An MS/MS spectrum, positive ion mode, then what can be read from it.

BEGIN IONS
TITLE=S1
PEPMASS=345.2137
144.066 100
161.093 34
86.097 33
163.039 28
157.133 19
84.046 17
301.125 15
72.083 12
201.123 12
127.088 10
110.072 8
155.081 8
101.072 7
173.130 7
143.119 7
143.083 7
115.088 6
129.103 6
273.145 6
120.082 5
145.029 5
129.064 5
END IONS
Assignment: Ion C15H29N4O5+, likely [M+H]+ of C15H28N4O5; structure open. Elutes at 1.2 min.
Fragment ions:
273.145: C12H21N2O5+ loss of C3H8N2
163.039: C9H7O3+
161.093: C6H13N2O3+
157.133: C8H17N2O+
155.081: C7H11N2O2+
145.029: C9H5O2+
144.066: C6H10NO3+
143.119: C7H15N2O+
143.083: C6H11N2O2+
127.088: C6H11N2O+
115.088: C5H11N2O+
110.072: C5H8N3+
101.072: C4H9N2O+
86.097: C5H12N+
84.046: C4H6NO+

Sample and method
Source given for the study: food metagenome
MS platform: maXis
This injection: extract: ethanol-water (19:1); setting: solid material, frozen; food category: food_source_plant; method: C18 reverse phase UHPLC, ESI positive, Bruker maXis impact HD; material: Kiwi_fruit_raw
Project: GFOP - Food - Beverage - Data set 1
